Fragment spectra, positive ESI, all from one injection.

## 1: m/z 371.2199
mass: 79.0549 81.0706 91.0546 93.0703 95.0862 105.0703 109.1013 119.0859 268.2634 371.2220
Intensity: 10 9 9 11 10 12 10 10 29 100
label: [C6H7+] [C6H9+] [C7H7+] [C7H9+] [C7H11+] [C8H9+] [C8H13+] [C9H11+] - [precursor]
Call: The ion is C23H31O4+. Estimated probability 1.00. Retention 9.9 min.

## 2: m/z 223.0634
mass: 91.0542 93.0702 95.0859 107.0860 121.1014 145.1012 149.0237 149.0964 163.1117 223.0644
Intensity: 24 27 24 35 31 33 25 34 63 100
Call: Low-mass fragments fit 107.0860 C8H11+, 95.0859 C7H11+, 93.0702 C7H9+, 91.0542 C7H7+. Often a marker: 91.0542 (benzyl or tropylium); isomers are possible. No formula scored well. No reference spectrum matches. Retention 9.9 min.

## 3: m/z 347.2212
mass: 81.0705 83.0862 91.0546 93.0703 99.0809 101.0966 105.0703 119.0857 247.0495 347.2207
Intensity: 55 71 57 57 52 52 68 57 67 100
label: [C6H9+] [C6H11+] [C7H7+] [C7H9+] [C6H11O+] [C6H13O+] [C8H9+] [C9H11+] - [precursor]
Call: Likely formula C21H30O4 ([M+H]+, ion C21H31O4+). Estimated probability 0.83. Retention 9.9 min.

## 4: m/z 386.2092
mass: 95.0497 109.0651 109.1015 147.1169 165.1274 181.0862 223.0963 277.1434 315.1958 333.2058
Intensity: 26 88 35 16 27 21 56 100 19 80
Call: Candidate ion formulas, none certain: C19H33NO5P+ 0.59. Top candidate: [M+H]+ of C19H32NO5P. Assuming C19H33NO5P+: assigned ions: 165.1274 C11H17O+, 147.1169 C11H15+, 109.1015 C8H13+, 109.0651 C7H9O+, 95.0497 C6H7O+. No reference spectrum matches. Retention 9.9 min.

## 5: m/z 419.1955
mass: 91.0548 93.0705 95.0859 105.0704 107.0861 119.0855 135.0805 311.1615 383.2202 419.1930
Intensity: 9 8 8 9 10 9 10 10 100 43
label: [C7H7+] [C7H9+] [C7H11+] [C8H9+] [C8H11+] [C9H11+] [C9H11O+] [C18H24NaO3+] [C22H32NaO4+ (loss of HCl)] [precursor]
Call: Likely formula C22H33ClO4 ([M+Na]+, ion C22H33ClNaO4+). Estimated probability 0.82. Retention 10.0 min.

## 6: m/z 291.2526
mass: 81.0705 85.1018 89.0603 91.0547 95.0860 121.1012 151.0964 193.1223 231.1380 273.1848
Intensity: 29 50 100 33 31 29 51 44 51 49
label: [C6H9+] [C6H13+] - [C7H7+] [C7H11+] [C9H13+] [C6H15O4+] - - -
Call: Best ion formula, uncertain: C16H35O4+. Estimated probability 0.58. Retention 10.1 min.
Possible structures for C16H34O4 [M+H]+ (probability): 2-[2-(2-decoxyethoxy)ethoxy]ethanol, CCCCCCCCCCOCCOCCOCCO (19%) | 2-[2-[2-(3-methylnonoxy)ethoxy]ethoxy]ethanol, CCCCCCC(C)CCOCCOCCOCCO (4%) | something else (77%)

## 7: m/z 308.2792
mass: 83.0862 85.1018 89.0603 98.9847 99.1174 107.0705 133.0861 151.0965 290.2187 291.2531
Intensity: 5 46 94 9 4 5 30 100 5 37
label: [C6H11+] [C6H13+] - - - [C4H11O3+] - [C6H15O4+] - [C16H35O4+ (loss of NH3)]
Call: Tentatively 2-[2-(2-decoxyethoxy)ethoxy]ethanol, CCCCCCCCCCOCCOCCOCCO or a related isomer (C16H34O4, [M+NH4]+). Likely class: Organooxygen compounds. Estimated probability 0.56. Retention 10.1 min.
Possible structures for C16H34O4 [M+NH4]+ (probability): 2-[2-(2-decoxyethoxy)ethoxy]ethanol, CCCCCCCCCCOCCOCCOCCO (56%) | 2-[2-[2-(8-methylnonoxy)ethoxy]ethoxy]ethanol, CC(C)CCCCCCCOCCOCCOCCO (11%) | something else (33%)

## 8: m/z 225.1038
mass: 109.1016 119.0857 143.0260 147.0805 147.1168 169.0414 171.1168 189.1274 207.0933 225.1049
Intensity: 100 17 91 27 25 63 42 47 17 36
label: [C8H13+] [C9H11+] [C7H8ClO+ (loss of C6H10)] [C10H11O+ (loss of C3H7Cl)] [C11H15+ (loss of C2H3ClO)] [C9H10ClO+ (loss of C4H8)] [C13H15+ (loss of H3ClO)] [C13H17O+ (loss of HCl)] [C13H16Cl+ (loss of H2O)] [precursor]
Call: Likely formula C13H17ClO ([M+H]+, ion C13H18ClO+). Estimated probability 0.79. Retention 10.1 min.

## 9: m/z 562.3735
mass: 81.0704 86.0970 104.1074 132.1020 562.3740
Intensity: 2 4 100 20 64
label: - [C5H12N+] [C5H14NO+] [C6H14NO2+] [precursor]
Call: Tentatively LDGCC 22:6, CCC=CCC=CCC=CCC=CCC=CCC=CCCC(=O)OCC(O)COC(OCC[N+](C)(C)C)C(=O)[O-] or a related isomer (C32H51NO7, [M+H]+). Likely class: Glycerolipids. Estimated probability 0.67. Retention 10.1 min.
Possible structures for C32H51NO7 [M+H]+ (probability): LDGCC 22:6, CCC=CCC=CCC=CCC=CCC=CCC=CCCC(=O)OCC(O)COC(OCC[N+](C)(C)C)C(=O)[O-] (67%) | CCC=CCC=CCC=CCC=CCC=CCC=CCCC(=O)OC(CO)COC(OCC[N+](C)(C)C)C(=O)[O-] (in silico) (3%) | something else (30%)

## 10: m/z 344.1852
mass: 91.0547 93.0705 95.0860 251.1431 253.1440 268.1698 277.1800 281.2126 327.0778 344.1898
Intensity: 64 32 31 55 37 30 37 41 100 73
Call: Low-mass fragments fit 95.0860 C7H11+, 93.0705 C7H9+, 91.0547 C7H7+. Often a marker: 91.0547 (benzyl or tropylium); isomers are possible. No formula scored well. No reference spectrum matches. Retention 10.2 min.

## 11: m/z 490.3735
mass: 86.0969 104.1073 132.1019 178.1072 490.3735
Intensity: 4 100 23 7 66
label: - [C5H14NO+] [C6H14NO2+] [C7H16NO4+] [precursor]
Call: Likely LDGCC 16:0, CCCCCCCCCCCCCCCC(=O)OCC(O)COC(OCC[N+](C)(C)C)C(=O)[O-] or a close isomer (C26H51NO7, [M+H]+). Estimated probability 0.84. Retention 10.2 min.
Possible structures for C26H51NO7 [M+H]+ (probability): LDGCC 16:0, CCCCCCCCCCCCCCCC(=O)OCC(O)COC(OCC[N+](C)(C)C)C(=O)[O-] (84%) | something else (16%)

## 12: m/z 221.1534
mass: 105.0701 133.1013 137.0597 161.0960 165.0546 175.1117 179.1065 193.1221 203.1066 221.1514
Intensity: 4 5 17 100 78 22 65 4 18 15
label: - [C10H13+ (loss of C4H8O2)] [C8H9O2+ (loss of C6H12)] [C11H13O+ (loss of C3H8O)] - [C12H15O+ (loss of C2H6O)] [C11H15O2+ (loss of C3H6)] [C12H17O2+ (loss of C2H4)] - [precursor]
Call: Likely formula C14H20O2 ([M+H]+, ion C14H21O2+). Estimated probability 0.72. Retention 10.3 min.

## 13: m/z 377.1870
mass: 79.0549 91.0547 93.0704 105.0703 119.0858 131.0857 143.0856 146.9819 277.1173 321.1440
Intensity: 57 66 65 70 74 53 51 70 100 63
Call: Low-mass fragments fit 143.0856 C11H11+, 131.0857 C10H11+, 119.0858 C9H11+, 105.0703 C8H9+, 93.0704 C7H9+, 91.0547 C7H7+, 79.0549 C6H7+. Often a marker: 91.0547 (benzyl or tropylium); isomers are possible. No formula scored well. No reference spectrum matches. Retention 10.3 min.

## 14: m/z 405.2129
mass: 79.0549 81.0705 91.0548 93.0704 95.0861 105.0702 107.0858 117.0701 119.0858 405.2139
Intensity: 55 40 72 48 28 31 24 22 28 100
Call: Low-mass fragments fit 119.0858 C9H11+, 117.0701 C9H9+, 107.0858 C8H11+, 105.0702 C8H9+, 95.0861 C7H11+, 93.0704 C7H9+, 91.0548 C7H7+, 81.0705 C6H9+, 79.0549 C6H7+. Often a marker: 91.0548 (benzyl or tropylium); isomers are possible. Candidate ion formulas, none certain: C20H29N4O5+ 0.30; C19H33O9+ 0.29. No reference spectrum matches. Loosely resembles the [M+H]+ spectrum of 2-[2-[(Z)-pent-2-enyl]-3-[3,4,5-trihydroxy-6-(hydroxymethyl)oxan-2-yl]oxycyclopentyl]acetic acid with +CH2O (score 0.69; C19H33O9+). Retention 10.3 min.

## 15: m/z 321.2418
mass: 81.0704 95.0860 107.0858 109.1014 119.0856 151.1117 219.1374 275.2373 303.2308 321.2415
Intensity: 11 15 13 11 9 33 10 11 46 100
label: [C6H9+] [C7H11+] [C8H11+] [C8H13+] [C9H11+] [C10H15O+] [C14H19O2+] [C19H31O+ (loss of CH2O2)] - [precursor]
Call: Likely formula C20H32O3 ([M+H]+, ion C20H33O3+). Estimated probability 0.83. Retention 10.3 min.
Possible structures for C20H32O3 [M+H]+ (probability): 11-(3,4-dimethyl-5-propylfuran-2-yl)undec-10-enoic acid, CCCc1oc(C=CCCCCCCCCC(=O)O)c(C)c1C (35%) | 6-Oxocativic acid, CC1=CC(=O)C2C(C)(C)CCCC2(C)C1CCC(C)CC(=O)O (16%) | something else (49%)

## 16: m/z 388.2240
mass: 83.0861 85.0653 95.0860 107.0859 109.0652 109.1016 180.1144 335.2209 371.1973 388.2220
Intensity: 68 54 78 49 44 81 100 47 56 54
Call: Neutral losses: NH3 to 371.1973. Low-mass fragments fit 109.1016 C8H13+, 109.0652 C7H9O+, 107.0859 C8H11+, 95.0860 C7H11+, 85.0653 C5H9O+, 83.0861 C6H11+. Candidate ion formulas, none certain: C21H30N3O4+ 0.39; C19H35NO5P+ 0.09. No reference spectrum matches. Retention 10.3 min.

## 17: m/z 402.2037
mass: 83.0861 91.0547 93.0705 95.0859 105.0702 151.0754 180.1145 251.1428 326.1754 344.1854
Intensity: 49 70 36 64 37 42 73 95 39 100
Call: Low-mass fragments fit 105.0702 C8H9+, 95.0859 C7H11+, 93.0705 C7H9+, 91.0547 C7H7+, 83.0861 C6H11+. Often a marker: 91.0547 (benzyl or tropylium); isomers are possible. No formula scored well. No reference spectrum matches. Retention 10.3 min.

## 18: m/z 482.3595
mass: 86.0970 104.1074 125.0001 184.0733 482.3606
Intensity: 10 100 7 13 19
label: [C5H12N+] [C5H14NO+] [C2H6O4P+] [C5H15NO4P+] [precursor]
Call: Likely the lipid LPC O-16:0 (C24H52NO6P, [M+H]+). Estimated probability 0.84. Retention 10.4 min.

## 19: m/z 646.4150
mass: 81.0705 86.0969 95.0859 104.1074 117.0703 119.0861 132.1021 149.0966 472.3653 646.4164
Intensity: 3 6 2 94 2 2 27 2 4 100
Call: Low-mass fragments fit 132.1021 C6H14NO2+, 104.1074 C5H14NO+, 86.0969 C5H12N+. Often a marker: 104.1074 (choline); isomers are possible. Candidate ion formulas, none certain: C33H60NO11+ 0.73. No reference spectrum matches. Retention 10.4 min.

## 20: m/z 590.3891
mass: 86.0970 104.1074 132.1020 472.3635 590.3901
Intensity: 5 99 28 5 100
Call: Low-mass fragments fit 132.1020 C6H14NO2+, 104.1074 C5H14NO+, 86.0970 C5H12N+. Often a marker: 104.1074 (choline); isomers are possible. Candidate ion formulas, none certain: C30H56NO10+ 0.82. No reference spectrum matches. Retention 10.4 min.

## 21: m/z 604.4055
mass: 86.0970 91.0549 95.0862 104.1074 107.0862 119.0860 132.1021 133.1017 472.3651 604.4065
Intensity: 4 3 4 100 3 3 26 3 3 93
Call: Low-mass fragments fit 132.1021 C6H14NO2+, 104.1074 C5H14NO+. Often a marker: 104.1074 (choline); isomers are possible. Candidate ion formulas, none certain: C31H58NO10+ 0.70. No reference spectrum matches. Retention 10.4 min.

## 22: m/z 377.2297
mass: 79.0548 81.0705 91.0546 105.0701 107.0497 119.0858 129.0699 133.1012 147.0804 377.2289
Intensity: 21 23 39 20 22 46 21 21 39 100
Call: Low-mass fragments fit 133.1012 C10H13+, 129.0699 C10H9+, 119.0858 C9H11+, 107.0497 C7H7O+, 105.0701 C8H9+, 91.0546 C7H7+, 81.0705 C6H9+, 79.0548 C6H7+. Often a marker: 91.0546 (benzyl or tropylium); isomers are possible. Candidate ion formulas, none certain: C20H34NaO5+ 0.13. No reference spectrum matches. Retention 10.4 min.

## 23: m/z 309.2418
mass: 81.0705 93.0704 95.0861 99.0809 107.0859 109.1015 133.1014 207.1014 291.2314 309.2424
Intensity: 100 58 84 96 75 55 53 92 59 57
label: [C6H9+] [C7H9+] [C7H11+] [C6H11O+] [C8H11+] [C8H13+] [C10H13+] - [C19H31O2+ (loss of H2O)] [precursor]
Call: A weak lead: MG 16:2, C19H34O4, [M+H-H2O]+. Estimated probability 0.54. Retention 10.4 min.

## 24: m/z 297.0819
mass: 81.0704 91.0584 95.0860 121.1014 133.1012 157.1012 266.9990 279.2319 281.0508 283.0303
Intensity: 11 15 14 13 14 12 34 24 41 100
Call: Likely metal adduct ion. Estimated probability 0.60. Retention 10.5 min.

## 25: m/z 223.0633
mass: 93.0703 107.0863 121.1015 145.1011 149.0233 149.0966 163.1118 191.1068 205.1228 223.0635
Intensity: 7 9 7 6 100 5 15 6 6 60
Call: Low-mass fragments fit 93.0703 C7H9+. No formula scored well. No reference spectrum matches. Retention 10.5 min.

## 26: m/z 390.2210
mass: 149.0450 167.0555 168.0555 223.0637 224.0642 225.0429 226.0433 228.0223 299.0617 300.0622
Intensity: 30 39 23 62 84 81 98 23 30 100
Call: Low-mass fragments fit 168.0555 C10H6N3+. No formula scored well. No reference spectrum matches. Retention 10.5 min.

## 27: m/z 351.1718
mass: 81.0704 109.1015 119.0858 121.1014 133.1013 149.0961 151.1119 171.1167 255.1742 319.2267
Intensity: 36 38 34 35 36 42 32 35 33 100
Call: Low-mass fragments fit 171.1167 C13H15+, 151.1119 C10H15O+, 149.0961 C10H13O+, 133.1013 C10H13+, 121.1014 C9H13+, 119.0858 C9H11+, 109.1015 C8H13+, 81.0704 C6H9+. No formula scored well. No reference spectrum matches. Retention 10.5 min.

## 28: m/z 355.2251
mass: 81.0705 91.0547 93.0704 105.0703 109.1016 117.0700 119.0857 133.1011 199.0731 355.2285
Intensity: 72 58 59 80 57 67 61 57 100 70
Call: Low-mass fragments fit 133.1011 C10H13+, 119.0857 C9H11+, 117.0700 C9H9+, 109.1016 C8H13+, 105.0703 C8H9+, 93.0704 C7H9+, 91.0547 C7H7+, 81.0705 C6H9+. Often a marker: 91.0547 (benzyl or tropylium); isomers are possible. Candidate ion formulas, none certain: C21H32NaO3+ 0.17. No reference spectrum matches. Retention 10.5 min.

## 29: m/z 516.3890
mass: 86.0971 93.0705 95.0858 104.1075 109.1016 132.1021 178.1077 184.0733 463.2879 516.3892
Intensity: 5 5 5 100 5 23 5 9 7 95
label: [C5H12N+] [C7H9+] [C7H11+] [C5H14NO+] [C8H13+] [C6H14NO2+] [C7H16NO4+] - - [precursor]
Call: Tentatively LDGCC 18:1, CCCCCCCCC=CCCCCCCCC(=O)OCC(O)COC(OCC[N+](C)(C)C)C(=O)[O-] or a related isomer (C28H53NO7, [M+H]+). This scan alone may not settle the call. Estimated probability 0.57. Retention 10.6 min.
Possible structures for C28H53NO7 [M+H]+ (probability): LDGCC 18:1, CCCCCCCCC=CCCCCCCCC(=O)OCC(O)COC(OCC[N+](C)(C)C)C(=O)[O-] (57%) | something else (43%)

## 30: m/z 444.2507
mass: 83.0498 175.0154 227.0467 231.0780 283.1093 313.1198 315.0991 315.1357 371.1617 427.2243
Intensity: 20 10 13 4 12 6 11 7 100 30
label: [C5H7O+] [C6H8O4P+] [C10H12O4P+] - [C14H20O4P+] [C15H22O5P+] [C14H20O6P+] [C15H24O5P+] [C18H28O6P+ (loss of C4H11N)] [C22H36O6P+ (loss of NH3)]
Call: Likely formula C22H35O6P ([M+NH4]+, ion C22H39NO6P+). Estimated probability 0.76. Retention 10.6 min.
Possible structures for C22H35O6P [M+NH4]+ (probability): CC1(C)OCC2(CO1)COP(=O)(Oc1ccc(C(C)(C)C)cc1C(C)(C)C)OC2 (in silico) (12%) | something else (88%)

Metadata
Source given for the study: environmental samples
Instrument: Q Exactive
Preparation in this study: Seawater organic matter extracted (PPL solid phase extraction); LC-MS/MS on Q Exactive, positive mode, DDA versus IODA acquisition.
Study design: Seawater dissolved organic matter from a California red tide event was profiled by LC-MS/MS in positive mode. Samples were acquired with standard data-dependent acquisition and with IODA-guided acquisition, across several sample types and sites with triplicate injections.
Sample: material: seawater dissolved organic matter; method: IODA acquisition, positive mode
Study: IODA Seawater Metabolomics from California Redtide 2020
Keywords: DOM, Redtide, California, IODA, DDA, LC-MS/MS
